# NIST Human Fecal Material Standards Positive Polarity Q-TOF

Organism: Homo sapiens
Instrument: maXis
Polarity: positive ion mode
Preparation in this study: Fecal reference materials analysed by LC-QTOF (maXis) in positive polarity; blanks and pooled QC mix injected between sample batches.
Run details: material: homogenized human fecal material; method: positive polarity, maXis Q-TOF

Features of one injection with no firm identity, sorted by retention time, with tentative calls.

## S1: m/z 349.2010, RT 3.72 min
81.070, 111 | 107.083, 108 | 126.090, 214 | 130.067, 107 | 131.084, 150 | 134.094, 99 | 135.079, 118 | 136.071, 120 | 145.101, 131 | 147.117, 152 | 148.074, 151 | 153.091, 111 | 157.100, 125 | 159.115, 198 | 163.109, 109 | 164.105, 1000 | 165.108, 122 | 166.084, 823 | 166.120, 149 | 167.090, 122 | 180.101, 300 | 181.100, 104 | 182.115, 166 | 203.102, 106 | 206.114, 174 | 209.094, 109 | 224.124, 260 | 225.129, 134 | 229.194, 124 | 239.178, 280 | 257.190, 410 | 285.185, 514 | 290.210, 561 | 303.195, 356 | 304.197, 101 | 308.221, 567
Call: Likely formula C20H28O5 ([M+H]+, ion C20H29O5+).

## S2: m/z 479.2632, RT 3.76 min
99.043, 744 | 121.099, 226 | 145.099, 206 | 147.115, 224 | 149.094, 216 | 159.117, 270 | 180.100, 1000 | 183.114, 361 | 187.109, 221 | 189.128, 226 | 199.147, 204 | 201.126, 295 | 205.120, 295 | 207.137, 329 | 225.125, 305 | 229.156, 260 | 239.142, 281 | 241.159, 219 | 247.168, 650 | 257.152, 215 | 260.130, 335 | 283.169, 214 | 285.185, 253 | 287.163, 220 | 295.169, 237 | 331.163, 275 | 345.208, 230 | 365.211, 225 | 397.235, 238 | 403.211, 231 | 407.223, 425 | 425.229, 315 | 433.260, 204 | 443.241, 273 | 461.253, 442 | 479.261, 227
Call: Likely formula C26H38O8 ([M+H]+, ion C26H39O8+).
Candidates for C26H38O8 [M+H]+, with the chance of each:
- C=C1CC2C(C)(CCC(=O)O)C(C(C)(C)O)CCC2(C)C2C(=O)OC(C)(C(=O)OC)C(=O)C12C 18%
- C=C1CC2C(C)(CCC(=O)O)C(C(C)(C)O)CCC2(C)C2(C(=O)OC)C(=O)C(C)(O)C(=O)C12C 4%
- not listed 78%
Fragment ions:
- 99.043 C5H7O2+
- 121.099 C9H13+
- 145.099 C11H13+
- 147.115 C11H15+
- 149.094 C10H13O+
- 183.114 C14H15+
- 187.109 C13H15O+
- 199.147 C15H19+
- 201.126 C14H17O+
- 205.120 C13H17O2+
- 207.137 C13H19O2+
- 225.125 C16H17O+
- 229.156 C16H21O+
- 239.142 C17H19O+
- 247.168 C16H23O2+
- 257.152 C17H21O2+
- 287.163 C18H23O3+
- 365.211 C17H33O8+
- 397.235 C25H33O4+ loss of CH6O4
- 425.229 C26H33O5+ loss of 3 H2O
- 443.241 C26H35O6+ loss of 2 H2O
- 479.261 C26H39O8+ precursor

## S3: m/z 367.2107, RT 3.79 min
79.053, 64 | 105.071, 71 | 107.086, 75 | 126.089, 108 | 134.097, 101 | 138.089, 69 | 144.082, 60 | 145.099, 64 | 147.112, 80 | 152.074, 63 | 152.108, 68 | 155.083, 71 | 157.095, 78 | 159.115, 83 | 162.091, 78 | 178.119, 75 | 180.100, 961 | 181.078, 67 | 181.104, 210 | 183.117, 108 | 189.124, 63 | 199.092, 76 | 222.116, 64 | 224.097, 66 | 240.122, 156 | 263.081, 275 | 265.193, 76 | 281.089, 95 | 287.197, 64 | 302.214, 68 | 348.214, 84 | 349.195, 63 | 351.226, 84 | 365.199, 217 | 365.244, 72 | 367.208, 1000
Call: Ion formula probably C20H31O6+. The call may need more than this one scan.
